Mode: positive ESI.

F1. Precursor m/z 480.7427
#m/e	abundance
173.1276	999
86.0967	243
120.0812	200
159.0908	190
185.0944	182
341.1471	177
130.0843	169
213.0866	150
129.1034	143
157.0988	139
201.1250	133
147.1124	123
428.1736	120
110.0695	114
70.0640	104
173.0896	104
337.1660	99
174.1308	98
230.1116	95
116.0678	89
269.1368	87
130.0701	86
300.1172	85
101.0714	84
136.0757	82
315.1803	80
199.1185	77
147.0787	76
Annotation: By mass alone: 147.1124 C6H15N2O2+, 136.0757 C8H10NO+, 120.0812 C8H10N+, 101.0714 C4H9N2O+, 86.0967 C5H12N+. Often a marker: 120.0812 (phenylalanine immonium), 86.0967 (leucine or isoleucine immonium); isomers are possible. No formula scored well. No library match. RT = 3.1 min

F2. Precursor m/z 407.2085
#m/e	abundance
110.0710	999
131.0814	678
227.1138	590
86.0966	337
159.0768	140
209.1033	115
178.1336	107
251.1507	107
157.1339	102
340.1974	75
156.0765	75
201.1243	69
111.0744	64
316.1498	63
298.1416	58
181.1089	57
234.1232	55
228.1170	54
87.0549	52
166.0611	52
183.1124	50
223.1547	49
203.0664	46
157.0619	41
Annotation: By mass alone: 157.1339 C8H17N2O+, 156.0765 C6H10N3O2+, 131.0814 C5H11N2O2+, 110.0710 C5H8N3+, 87.0549 C3H7N2O+, 86.0966 C5H12N+. Often a marker: 110.0710 (histidine immonium), 86.0966 (leucine or isoleucine immonium); isomers are possible. Ranked ion formulas (unconfirmed): C23H27N4O3+ (score 0.09, explains 83%). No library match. RT = 3.2 min

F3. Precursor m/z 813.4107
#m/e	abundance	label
813.4076	999	C34H57N10O13+ (precursor)
227.1125	569	C8H19O7+
110.0711	208	C5H8N3+
474.2208	164
173.0923	146	C7H13N2O3+
724.3691	136	C27H52N10O13+•
696.3771	131	C28H54N7O13+ (loss of C6H3N3)
340.2017	111	C20H26N3O2+
456.2115	103
232.0924	94	C8H14N3O5+
86.0966	81	C5H12N+
272.1579	66
359.1999	63
795.4033	61
345.1775	59
229.1213	49	C15H17O2+
489.2319	48
153.1072	47
455.2227	47
156.0777	47
111.0738	46
129.1031	45	C6H13N2O+
654.3140	45
341.1912	43	C13H29N2O8+
189.0855	42
587.3123	41
656.3465	41	C25H50N7O13+ (loss of C9H7N3)
542.2558	41
Annotation: Likely formula C34H56N10O13 ([M+H]+, ion C34H57N10O13+). This scan alone may not settle the call. RT = 3.2 min

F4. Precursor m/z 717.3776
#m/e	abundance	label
300.1558	999
230.1135	966	C9H16N3O4+
187.0713	952	C7H11N2O4+
401.2028	715
383.1931	696
600.2993	584
301.1519	518	C13H17N8O+
299.1710	498
418.2307	391
317.1803	382
86.0963	361	C5H12N+
511.2511	339
529.2605	326	C22H37N6O9+ (loss of C8H16N2O3)
272.1607	260
197.1282	237	C10H17N2O2+
118.0862	230	C5H12NO2+
159.0765	192	C6H11N2O3+
325.1904	183	C20H25N2O2+
400.2199	179
601.3066	177
155.0820	174	C7H11N2O2+
119.0808	171	C4H11N2O2+
717.3732	165	C30H53N8O12+ (precursor)
384.1940	161
173.0932	159
343.1989	157	C16H23N8O+
212.1027	152	C9H14N3O3+
582.2848	146	C22H42N6O12+•
Annotation: Likely formula C30H52N8O12 ([M+H]+, ion C30H53N8O12+). RT = 3.2 min

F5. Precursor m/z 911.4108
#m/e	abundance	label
911.4069	999	C38H59N10O16+ (precursor)
518.1901	597	C11H32N7O16+
320.1265	252
631.2781	237
893.4005	212	C38H57N10O15+ (loss of H2O)
120.0798	191	C8H10N+
535.2163	179
519.1905	164
648.3008	162
216.0976	160	C8H14N3O4+
517.2037	148
403.1610	114
346.1409	113
894.3910	110
520.2398	108
189.0869	105	C7H13N2O4+
198.0863	105	C8H12N3O3+
719.3126	103
735.3331	100
345.1550	96
718.3038	95
630.2865	89
696.3279	89
363.1657	86
173.0927	82	C7H13N2O3+
201.1204	69
822.3592	67	C35H52N9O14+ (loss of C3H7NO2)
407.1533	67
Annotation: Best ion formula, uncertain: C38H59N10O16+. RT = 3.3 min

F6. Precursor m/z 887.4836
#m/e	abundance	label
887.4822	999	C38H67N10O14+ (precursor)
770.4037	559
357.1790	490
470.2614	474
230.1139	465
286.1403	414
699.3688	383
418.2306	374
553.2991	309
371.1927	303
571.3087	269
771.4060	264
442.2658	260
301.1530	230
317.1825	202
681.3578	201
258.1079	186	C10H16N3O5+
401.2039	181
300.1565	167	C14H18N7O+
454.2297	158
440.2149	156
700.3706	152
343.1979	151
299.1714	143
383.1940	135	C18H23N8O2+
752.3920	126	C33H54N9O11+ (loss of C5H13NO3)
471.2638	121
329.1837	121	C15H21N8O+
Annotation: Best ion formula, uncertain: C38H67N10O14+. RT = 3.4 min

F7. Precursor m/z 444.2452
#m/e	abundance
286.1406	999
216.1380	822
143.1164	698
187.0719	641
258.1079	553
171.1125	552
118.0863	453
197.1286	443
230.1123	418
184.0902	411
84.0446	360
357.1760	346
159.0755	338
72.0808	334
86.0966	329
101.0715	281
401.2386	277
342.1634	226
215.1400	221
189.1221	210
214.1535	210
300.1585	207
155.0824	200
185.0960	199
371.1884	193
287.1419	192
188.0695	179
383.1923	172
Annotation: Neutral losses: HNCO to 401.2386. By mass alone: 171.1125 C8H15N2O2+, 118.0863 C5H12NO2+, 101.0715 C4H9N2O+, 86.0966 C5H12N+, 84.0446 C4H6NO+, 72.0808 C4H10N+. Often a marker: 86.0966 (leucine or isoleucine immonium), 84.0446 (glutamate or glutamine fragment); isomers are possible. Ranked ion formulas (unconfirmed): C19H34N5O7+ (score 0.13, explains 88%). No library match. RT = 3.4 min

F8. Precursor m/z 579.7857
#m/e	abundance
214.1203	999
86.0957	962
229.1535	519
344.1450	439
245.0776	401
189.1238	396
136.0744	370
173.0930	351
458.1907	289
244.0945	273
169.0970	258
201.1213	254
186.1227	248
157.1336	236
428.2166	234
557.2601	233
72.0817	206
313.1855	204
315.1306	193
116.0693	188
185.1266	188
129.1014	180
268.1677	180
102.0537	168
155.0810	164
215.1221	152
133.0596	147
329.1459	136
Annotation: By mass alone: 169.0970 C8H13N2O2+, 157.1336 C8H17N2O+, 86.0957 C5H12N+. Often a marker: 86.0957 (leucine or isoleucine immonium); isomers are possible. No formula scored well. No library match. RT = 3.4 min

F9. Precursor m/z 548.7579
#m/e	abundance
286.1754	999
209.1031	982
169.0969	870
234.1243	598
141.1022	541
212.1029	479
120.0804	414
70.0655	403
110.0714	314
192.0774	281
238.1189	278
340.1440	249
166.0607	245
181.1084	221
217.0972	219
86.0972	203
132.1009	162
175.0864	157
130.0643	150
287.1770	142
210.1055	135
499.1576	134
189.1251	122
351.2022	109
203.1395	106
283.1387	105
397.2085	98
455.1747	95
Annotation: By mass alone: 169.0969 C8H13N2O2+, 141.1022 C7H13N2O+, 130.0643 C9H8N+, 120.0804 C8H10N+, 110.0714 C5H8N3+, 70.0655 C4H8N+. Often a marker: 120.0804 (phenylalanine immonium), 110.0714 (histidine immonium), 70.0655 (proline immonium); isomers are possible. No formula scored well. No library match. RT = 3.5 min

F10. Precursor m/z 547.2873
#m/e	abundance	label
286.1754	999	C13H24N3O4+
169.0966	906	C8H13N2O2+
209.1028	659	C9H13N4O2+
234.1224	604	C10H14N6O+•
141.1025	449	C7H13N2O+
120.0808	316	C8H10N+
238.1193	294	C11H16N3O3+
212.1024	286	C9H14N3O3+
192.0767	250	C9H10N3O2+
70.0655	247	C4H8N+
175.0865	183	C10H11N2O+
110.0699	180
287.1792	162
189.1241	155	C8H17N2O3+
130.0649	149	C9H8N+
340.1439	137
217.0969	124	C12H13N2O2+
86.0981	116
181.1084	108	C8H13N4O+
116.0700	106	C5H10NO2+
210.1095	105
455.1707	105
499.1587	101
166.0605	97	C7H8N3O2+
170.0994	95
262.1235	85	C18H16NO+
241.1159	83
235.1258	81
Annotation: Best ion formula, uncertain: C26H39N6O7+. RT = 3.5 min

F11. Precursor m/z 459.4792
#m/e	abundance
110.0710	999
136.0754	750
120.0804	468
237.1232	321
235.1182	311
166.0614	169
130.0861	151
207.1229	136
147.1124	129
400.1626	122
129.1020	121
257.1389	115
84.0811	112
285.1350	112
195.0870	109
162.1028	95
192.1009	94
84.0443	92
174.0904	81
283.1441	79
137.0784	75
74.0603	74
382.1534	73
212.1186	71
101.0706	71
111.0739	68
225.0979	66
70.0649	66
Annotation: By mass alone: 147.1124 C6H15N2O2+, 136.0754 C8H10NO+, 130.0861 C6H12NO2+, 129.1020 C6H13N2O+, 120.0804 C8H10N+, 110.0710 C5H8N3+, 101.0706 C4H9N2O+, 84.0811 C5H10N+, 84.0443 C4H6NO+, 74.0603 C3H8NO+, 70.0649 C4H8N+. Often a marker: 136.0754 (tyrosine immonium), 120.0804 (phenylalanine immonium), 110.0710 (histidine immonium); isomers are possible. No formula scored well. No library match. RT = 3.5 min

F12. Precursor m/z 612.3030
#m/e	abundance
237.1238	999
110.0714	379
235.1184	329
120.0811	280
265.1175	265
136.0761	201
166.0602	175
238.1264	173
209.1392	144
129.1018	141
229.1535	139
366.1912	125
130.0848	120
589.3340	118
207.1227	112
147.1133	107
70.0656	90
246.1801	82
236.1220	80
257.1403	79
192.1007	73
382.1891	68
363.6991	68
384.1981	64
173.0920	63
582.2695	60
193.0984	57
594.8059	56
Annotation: By mass alone: 173.0920 C7H13N2O3+, 166.0602 C7H8N3O2+, 136.0761 C8H10NO+, 120.0811 C8H10N+, 110.0714 C5H8N3+, 70.0656 C4H8N+. Often a marker: 136.0761 (tyrosine immonium), 120.0811 (phenylalanine immonium), 110.0714 (histidine immonium); isomers are possible. No formula scored well. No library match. RT = 3.5 min

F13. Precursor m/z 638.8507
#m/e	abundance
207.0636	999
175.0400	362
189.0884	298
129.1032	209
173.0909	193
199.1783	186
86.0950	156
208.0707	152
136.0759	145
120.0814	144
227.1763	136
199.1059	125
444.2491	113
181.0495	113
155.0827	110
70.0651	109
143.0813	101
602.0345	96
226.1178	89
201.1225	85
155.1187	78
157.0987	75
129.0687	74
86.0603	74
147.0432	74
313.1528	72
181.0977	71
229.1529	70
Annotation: By mass alone: 143.0813 C6H11N2O2+, 136.0759 C8H10NO+, 86.0603 C4H8NO+, 70.0651 C4H8N+. No formula scored well. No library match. RT = 3.6 min

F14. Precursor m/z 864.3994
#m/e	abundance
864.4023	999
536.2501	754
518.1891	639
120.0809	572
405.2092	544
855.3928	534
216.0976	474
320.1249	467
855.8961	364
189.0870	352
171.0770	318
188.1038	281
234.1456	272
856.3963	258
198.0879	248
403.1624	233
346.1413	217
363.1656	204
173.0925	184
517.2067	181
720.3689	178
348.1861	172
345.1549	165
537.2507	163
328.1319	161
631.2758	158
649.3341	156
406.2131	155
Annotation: By mass alone: 120.0809 C8H10N+. Often a marker: 120.0809 (phenylalanine immonium); isomers are possible. No formula scored well. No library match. RT = 3.6 min

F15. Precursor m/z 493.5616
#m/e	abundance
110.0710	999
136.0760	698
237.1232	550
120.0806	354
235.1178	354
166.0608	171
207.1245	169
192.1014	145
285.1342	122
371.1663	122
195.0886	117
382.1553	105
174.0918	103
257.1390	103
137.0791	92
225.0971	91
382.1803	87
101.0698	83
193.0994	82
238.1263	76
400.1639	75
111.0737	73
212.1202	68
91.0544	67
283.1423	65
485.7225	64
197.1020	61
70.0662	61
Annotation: By mass alone: 136.0760 C8H10NO+, 120.0806 C8H10N+, 110.0710 C5H8N3+, 91.0544 C7H7+. Often a marker: 136.0760 (tyrosine immonium), 120.0806 (phenylalanine immonium), 110.0710 (histidine immonium); isomers are possible. No formula scored well. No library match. RT = 3.6 min

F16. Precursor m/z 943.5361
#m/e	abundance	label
943.5385	999	C47H79N2O17+ (precursor)
189.0875	300	C7H13N2O4+
173.0922	167	C7H13N2O3+
390.2160	145	C21H30N2O5+•
554.3298	75
190.0907	74
129.1025	73	C6H13N2O+
526.3433	67
712.4185	54
560.3225	51	C31H46NO8+
537.2978	49
230.1154	48
285.1549	46	C11H25O8+
187.1067	45	C8H15N2O3+
70.0651	42	C4H8N+
511.2394	41
415.1965	41	C20H31O9+
115.0851	40
339.2071	40	C21H27N2O2+
171.1111	39
941.5145	39
391.2146	38	C25H29NO3+•
204.0873	36	C8H14NO5+
136.0758	35	C8H10NO+
441.2463	35	C23H37O8+
386.2050	34	C18H30N2O7+•
155.0863	34	C12H11+
226.1178	33
Annotation: Best ion formula, uncertain: C47H79N2O17+. This scan alone may not settle the call. RT = 3.7 min.
Chance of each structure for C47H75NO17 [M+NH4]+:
  Nystatin, CC1C=CC=CCCC=CC=CC=CC=CC(OC2OC(C)C(O)C(N)C2O)CC2OC(O)(CC(O)C(O)CCC(O)CC(O)CC(O)CC(=O)OC(C)C(C)C1O)CC(O)C2C(=O)O: 18%
  not listed: 82%

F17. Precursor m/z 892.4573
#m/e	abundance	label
531.2557	999
892.4566	356	C44H62N9O11+ (precursor)
532.2587	355
284.1390	318	C16H18N3O2+
694.3192	276
248.1248	185
385.1871	185
256.1445	179	C15H18N3O+
513.2481	113
199.1445	98	C10H19N2O2+
189.0886	87	C8H9N6+
695.3268	86	C36H47N4O10+ (loss of C8H15N5O)
136.0736	77
533.2615	73
230.1131	68	C9H16N3O4+
285.1438	63
746.3853	59
159.0916	55	C10H11N2+
173.0914	52	C7H13N2O3+
434.2038	49
362.2092	46
257.1461	46
388.1885	45
645.3362	45
171.1496	44	C9H19N2O+
669.3392	42
447.2051	42
522.2653	41
Annotation: Likely CC(C)C(N)C(=O)NC(C(=O)NC(Cc1ccc(O)cc1)C(=O)N1CCCC1C(=O)NC(Cc1c[nH]c2ccccc12)C(=O)NC(C(=O)NC(CCC(N)=O)C(=O)O)C(C)O)C(C)C or a close isomer (C44H61N9O11, [M+H]+). RT = 3.7 min.
Chance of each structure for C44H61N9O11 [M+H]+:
  CC(C)C(N)C(=O)NC(C(=O)NC(Cc1ccc(O)cc1)C(=O)N1CCCC1C(=O)NC(Cc1c[nH]c2ccccc12)C(=O)NC(C(=O)NC(CCC(N)=O)C(=O)O)C(C)O)C(C)C: 76%
  not listed: 24%

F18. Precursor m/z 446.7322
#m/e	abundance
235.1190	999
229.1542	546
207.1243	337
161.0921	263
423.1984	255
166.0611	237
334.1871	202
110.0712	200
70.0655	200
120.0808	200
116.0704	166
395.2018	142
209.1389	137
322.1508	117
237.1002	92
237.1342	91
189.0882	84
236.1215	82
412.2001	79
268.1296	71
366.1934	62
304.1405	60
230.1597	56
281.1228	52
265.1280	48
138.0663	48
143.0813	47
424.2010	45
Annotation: By mass alone: 161.0921 C6H13N2O3+, 120.0808 C8H10N+, 116.0704 C5H10NO2+, 110.0712 C5H8N3+, 70.0655 C4H8N+. Often a marker: 120.0808 (phenylalanine immonium), 110.0712 (histidine immonium), 70.0655 (proline immonium); isomers are possible. No formula scored well. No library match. RT = 3.7 min

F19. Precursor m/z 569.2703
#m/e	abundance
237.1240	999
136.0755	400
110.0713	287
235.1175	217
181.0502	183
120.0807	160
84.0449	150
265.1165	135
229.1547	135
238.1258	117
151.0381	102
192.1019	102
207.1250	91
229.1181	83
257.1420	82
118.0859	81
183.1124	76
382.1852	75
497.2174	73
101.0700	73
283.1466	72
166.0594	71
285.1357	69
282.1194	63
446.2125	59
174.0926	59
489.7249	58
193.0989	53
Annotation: By mass alone: 136.0755 C8H10NO+, 120.0807 C8H10N+, 118.0859 C5H12NO2+, 110.0713 C5H8N3+, 84.0449 C4H6NO+. Often a marker: 136.0755 (tyrosine immonium), 120.0807 (phenylalanine immonium), 110.0713 (histidine immonium); isomers are possible. No formula scored well. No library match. RT = 3.7 min

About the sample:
Source: Acinonyx jubatus
Instrument: maXis
Run details: extract: 50% methanol; material: feces; method: C18 UHPLC, maXis Q-TOF, positive mode; treatment: beef-only diet
Data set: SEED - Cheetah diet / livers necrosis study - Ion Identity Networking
